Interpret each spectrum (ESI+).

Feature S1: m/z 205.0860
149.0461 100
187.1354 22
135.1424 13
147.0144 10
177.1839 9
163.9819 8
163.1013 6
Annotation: Likely siloxane background ion. (p = 0.95). Retention time: 12.7 min.

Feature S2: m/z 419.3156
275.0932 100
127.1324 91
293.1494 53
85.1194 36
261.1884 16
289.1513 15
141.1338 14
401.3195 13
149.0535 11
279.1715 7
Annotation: Ion formula C26H43O4+; adduct and structure open. A better scan would help confirm this. Some main peaks are unassigned, so the spectrum may be mixed. Retention time: 13.0 min.

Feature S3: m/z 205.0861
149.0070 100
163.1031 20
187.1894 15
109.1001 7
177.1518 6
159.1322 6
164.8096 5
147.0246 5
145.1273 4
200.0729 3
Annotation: Tentative composition C12H13O3+. A better scan would help confirm this. Some main peaks are unassigned, so the spectrum may be mixed. Retention time: 13.1 min.

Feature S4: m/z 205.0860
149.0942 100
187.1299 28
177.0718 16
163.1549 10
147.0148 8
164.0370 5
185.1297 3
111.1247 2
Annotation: Tentative composition C12H13O3+. A better scan would help confirm this. Some main peaks are unassigned, so the spectrum may be mixed. Retention time: 13.5 min.

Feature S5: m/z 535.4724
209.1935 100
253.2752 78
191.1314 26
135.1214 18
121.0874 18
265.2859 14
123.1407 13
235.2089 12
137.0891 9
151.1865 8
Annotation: Tentative composition C34H63O4+. Retention time: 13.7 min.

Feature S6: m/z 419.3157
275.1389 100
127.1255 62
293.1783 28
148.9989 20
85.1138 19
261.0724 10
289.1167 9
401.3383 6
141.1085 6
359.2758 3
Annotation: Ion formula C26H43O4+; adduct and structure open. A better scan would help confirm this. Some main peaks are unassigned, so the spectrum may be mixed. Retention time: 13.7 min.

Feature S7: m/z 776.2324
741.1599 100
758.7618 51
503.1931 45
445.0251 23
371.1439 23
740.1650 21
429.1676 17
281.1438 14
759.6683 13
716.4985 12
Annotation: Likely siloxane background ion. A better scan would help confirm this. (p = 0.93). Retention time: 13.8 min.

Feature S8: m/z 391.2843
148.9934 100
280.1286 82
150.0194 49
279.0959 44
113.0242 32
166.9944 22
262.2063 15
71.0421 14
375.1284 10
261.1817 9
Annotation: Tentative composition C24H39O4+. Some main peaks are unassigned, so the spectrum may be mixed. Retention time: 13.8 min.

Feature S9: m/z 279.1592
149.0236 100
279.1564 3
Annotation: C16H23O4+; most likely C16H22O4 as [M+H]+. No structure assigned. Class: Benzene and substituted derivatives. (p = 0.83). Retention time: 13.9 min.
Candidates for C16H22O4 [M+H]+, with the chance of each: Dibutyl phthalate, CCCCOC(=O)c1ccccc1C(=O)OCCCC 34%; Diisobutyl phthalate, CC(C)COC(=O)c1ccccc1C(=O)OCC(C)C 7%; Octyl hydrogen phthalate, CCCCCCCCOC(=O)c1ccccc1C(=O)O 6%; other 53%

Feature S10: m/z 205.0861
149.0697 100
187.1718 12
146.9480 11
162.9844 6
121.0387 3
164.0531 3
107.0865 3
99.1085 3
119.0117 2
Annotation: Ion formula C12H13O3+; adduct and structure open. A better scan would help confirm this. Some main peaks are unassigned, so the spectrum may be mixed. Retention time: 13.9 min.

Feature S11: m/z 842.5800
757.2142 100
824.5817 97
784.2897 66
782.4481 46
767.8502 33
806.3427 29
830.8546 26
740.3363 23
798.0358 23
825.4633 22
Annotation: Tentative composition C50H76N5O6+. This ion alone may not settle the call. Retention time: 14.2 min.

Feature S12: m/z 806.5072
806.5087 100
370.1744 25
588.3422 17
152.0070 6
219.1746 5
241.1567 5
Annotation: Tentatively CC(C)Cc1cc(Cn2c(=O)n(Cc3cc(CC(C)C)c(O)c(C(C)(C)C)c3)c(=O)n(Cc3cc(CC(C)C)c(O)c(C(C)(C)C)c3)c2=O)cc(C(C)(C)C)c1O or a related isomer (C48H69N3O6, [M+Na]+). Class: Benzene and substituted derivatives. (p = 0.51). Retention time: 14.2 min.
Candidates for C48H69N3O6 [M+Na]+, with the chance of each: Irganox 3114, CC(C)(C)c1cc(Cn2c(=O)n(Cc3cc(C(C)(C)C)c(O)c(C(C)(C)C)c3)c(=O)n(Cc3cc(C(C)(C)C)c(O)c(C(C)(C)C)c3)c2=O)cc(C(C)(C)C)c1O 30%; CC(C)Cc1cc(Cn2c(=O)n(Cc3cc(CC(C)C)c(O)c(C(C)(C)C)c3)c(=O)n(Cc3cc(CC(C)C)c(O)c(C(C)(C)C)c3)c2=O)cc(C(C)(C)C)c1O 3%; other 67%

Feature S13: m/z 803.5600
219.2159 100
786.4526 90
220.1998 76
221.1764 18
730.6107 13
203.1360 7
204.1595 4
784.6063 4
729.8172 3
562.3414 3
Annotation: Tentative composition C48H73N4O6+. The selected precursor is its M+2 isotope peak. Retention time: 14.3 min.

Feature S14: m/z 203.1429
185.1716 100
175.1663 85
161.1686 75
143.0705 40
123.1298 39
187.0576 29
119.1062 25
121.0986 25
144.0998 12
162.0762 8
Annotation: Tentative composition C14H19O+. A better scan would help confirm this. Some main peaks are unassigned, so the spectrum may be mixed. Retention time: 14.3 min.

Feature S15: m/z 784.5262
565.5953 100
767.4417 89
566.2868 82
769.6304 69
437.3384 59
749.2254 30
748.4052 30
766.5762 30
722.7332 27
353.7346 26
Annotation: Tentative composition C48H70N3O6+. This ion alone may not settle the call. Some main peaks are unassigned, so the spectrum may be mixed. Retention time: 14.3 min.

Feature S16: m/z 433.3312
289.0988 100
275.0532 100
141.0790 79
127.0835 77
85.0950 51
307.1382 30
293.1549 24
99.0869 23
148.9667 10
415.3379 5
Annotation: Tentative composition C27H45O4+. A better scan would help confirm this. Some main peaks are unassigned, so the spectrum may be mixed. Retention time: 14.3 min.

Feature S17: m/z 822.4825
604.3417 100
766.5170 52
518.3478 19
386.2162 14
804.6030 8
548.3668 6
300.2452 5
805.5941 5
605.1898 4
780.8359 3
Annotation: Tentatively Irganox 3114, CC(C)(C)c1cc(Cn2c(=O)n(Cc3cc(C(C)(C)C)c(O)c(C(C)(C)C)c3)c(=O)n(Cc3cc(C(C)(C)C)c(O)c(C(C)(C)C)c3)c2=O)cc(C(C)(C)C)c1O or a related isomer (C48H69N3O6, [M+K]+). This ion alone may not settle the call. (p = 0.56). Retention time: 14.4 min.

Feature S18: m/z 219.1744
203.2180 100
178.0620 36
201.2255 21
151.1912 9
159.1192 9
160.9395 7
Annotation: Tentative composition C15H23O+. A better scan would help confirm this. Some main peaks are unassigned, so the spectrum may be mixed. Retention time: 14.5 min.

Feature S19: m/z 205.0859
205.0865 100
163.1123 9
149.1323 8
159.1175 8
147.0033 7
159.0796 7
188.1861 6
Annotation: Mass differences fit CH2O2 to 159.0796. Tentative composition C12H13O3+. Retention time: 14.6 min.

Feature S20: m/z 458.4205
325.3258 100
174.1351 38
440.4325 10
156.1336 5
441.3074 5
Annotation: Tentative composition C27H56NO4+. A better scan would help confirm this. Some main peaks are unassigned, so the spectrum may be mixed. Retention time: 14.9 min.

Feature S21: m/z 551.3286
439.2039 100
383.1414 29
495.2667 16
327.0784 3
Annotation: Mass differences fit C4H8 to 495.2667. Main product ions: 495.2667 C30H40O4P+, 439.2039 C26H32O4P+, 383.1414 C22H24O4P+. [M+H]+ of C34H47O4P; best candidate, uncertain: bis(2,4-ditert-butylphenyl) phenyl phosphate, CC(C)(C)c1ccc(OP(=O)(Oc2ccccc2)Oc2ccc(C(C)(C)C)cc2C(C)(C)C)c(C(C)(C)C)c1. Class: Organic phosphoric acids and derivatives. (p = 0.55). Retention time: 15.0 min.
Candidates for C34H47O4P [M+H]+, with the chance of each: bis(2,4-ditert-butylphenyl) phenyl phosphate, CC(C)(C)c1ccc(OP(=O)(Oc2ccccc2)Oc2ccc(C(C)(C)C)cc2C(C)(C)C)c(C(C)(C)C)c1 55%; other 45%

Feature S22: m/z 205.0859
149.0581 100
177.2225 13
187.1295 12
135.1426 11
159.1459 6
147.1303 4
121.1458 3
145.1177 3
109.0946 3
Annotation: Tentative composition C12H13O3+. A better scan would help confirm this. Some main peaks are unassigned, so the spectrum may be mixed. Retention time: 15.1 min.

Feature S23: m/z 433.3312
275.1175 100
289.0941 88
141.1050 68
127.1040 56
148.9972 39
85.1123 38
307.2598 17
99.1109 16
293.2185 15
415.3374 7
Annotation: Tentative composition C27H45O4+. A better scan would help confirm this. Some main peaks are unassigned, so the spectrum may be mixed. Retention time: 15.1 min.

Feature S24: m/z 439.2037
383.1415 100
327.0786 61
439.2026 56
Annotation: Mass differences fit C4H8 to 383.1415. C26H32O4P+; most likely C26H31O4P as [M+H]+. No structure assigned. (p = 0.78). Retention time: 15.1 min.
Candidates for C26H31O4P [M+H]+, with the chance of each: bis(4-tert-butylphenyl) phenyl phosphate, CC(C)(C)c1ccc(OP(=O)(Oc2ccccc2)Oc2ccc(C(C)(C)C)cc2)cc1 30%; bis(2-tert-butylphenyl) phenyl phosphate, CC(C)(C)c1ccccc1OP(=O)(Oc1ccccc1)Oc1ccccc1C(C)(C)C 12%; (2,4-ditert-butylphenyl) diphenyl phosphate, CC(C)(C)c1ccc(OP(=O)(Oc2ccccc2)Oc2ccccc2)c(C(C)(C)C)c1 3%; other 55%

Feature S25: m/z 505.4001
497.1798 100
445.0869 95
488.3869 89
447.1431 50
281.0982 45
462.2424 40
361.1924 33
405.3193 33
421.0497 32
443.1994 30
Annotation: Tentative composition C30H53N2O4+. A better scan would help confirm this. Some main peaks are unassigned, so the spectrum may be mixed. Retention time: 15.2 min.

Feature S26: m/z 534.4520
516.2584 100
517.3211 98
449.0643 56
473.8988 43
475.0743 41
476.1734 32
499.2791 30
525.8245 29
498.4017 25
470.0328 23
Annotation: Tentative composition C33H60NO4+. A better scan would help confirm this. Some main peaks are unassigned, so the spectrum may be mixed. Retention time: 15.3 min.

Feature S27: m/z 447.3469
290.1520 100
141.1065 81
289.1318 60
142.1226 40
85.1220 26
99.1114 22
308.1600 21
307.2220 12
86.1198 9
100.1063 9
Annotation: Tentative composition C28H47O4+. Some main peaks are unassigned, so the spectrum may be mixed. Retention time: 15.6 min.

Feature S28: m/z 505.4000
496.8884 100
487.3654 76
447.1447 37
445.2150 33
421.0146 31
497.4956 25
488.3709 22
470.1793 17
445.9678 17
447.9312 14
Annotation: Tentative composition C30H53N2O4+. A better scan would help confirm this. Some main peaks are unassigned, so the spectrum may be mixed. Retention time: 15.6 min.

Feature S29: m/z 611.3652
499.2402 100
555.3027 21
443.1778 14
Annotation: Mass differences fit C4H8 to 555.3027. Main product ions: 555.3027 C36H44O3P+, 499.2402 C32H36O3P+, 443.1778 C28H28O3P+. Tentative composition C40H52O3P+. Class: Benzene and substituted derivatives. (p = 0.66). Retention time: 15.6 min.
Candidates for C40H51O3P [M+H]+, with the chance of each: CC(C)(C)c1ccc(OP(Oc2ccc(-c3ccccc3)cc2)Oc2ccc(C(C)(C)C)cc2C(C)(C)C)c(C(C)(C)C)c1 (in silico) 10%; other 90%

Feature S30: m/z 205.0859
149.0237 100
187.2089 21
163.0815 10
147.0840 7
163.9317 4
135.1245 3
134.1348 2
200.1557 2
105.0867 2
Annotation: Mass differences fit C4H8 to 149.0237. C12H13O3+; most likely C12H12O3 as [M+H]+. No structure assigned. (p = 0.82). Retention time: 15.7 min.

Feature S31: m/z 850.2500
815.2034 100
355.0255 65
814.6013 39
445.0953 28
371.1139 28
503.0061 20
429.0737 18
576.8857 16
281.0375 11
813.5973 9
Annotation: Likely siloxane background ion. A better scan would help confirm this. (p = 0.93). Retention time: 15.7 min.

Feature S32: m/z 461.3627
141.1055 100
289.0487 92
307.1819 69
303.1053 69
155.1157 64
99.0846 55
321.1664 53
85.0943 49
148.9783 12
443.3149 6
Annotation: Tentative composition C29H49O4+. A better scan would help confirm this. Some main peaks are unassigned, so the spectrum may be mixed. Retention time: 15.9 min.

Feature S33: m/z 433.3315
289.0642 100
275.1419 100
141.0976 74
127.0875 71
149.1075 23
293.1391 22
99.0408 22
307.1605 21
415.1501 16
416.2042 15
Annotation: Tentative composition C27H45O4+. A better scan would help confirm this. Some main peaks are unassigned, so the spectrum may be mixed. Retention time: 15.9 min.

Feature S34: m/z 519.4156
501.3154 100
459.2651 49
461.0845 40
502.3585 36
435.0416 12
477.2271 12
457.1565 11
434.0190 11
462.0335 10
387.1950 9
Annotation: Tentative composition C31H55N2O4+. A better scan would help confirm this. Some main peaks are unassigned, so the spectrum may be mixed. Retention time: 16.0 min.

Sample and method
Mass spectrometer: LTQ Velos ETD
Method: LC-MS/MS lipidomics, positive mode
Run type: pooled QC
Study: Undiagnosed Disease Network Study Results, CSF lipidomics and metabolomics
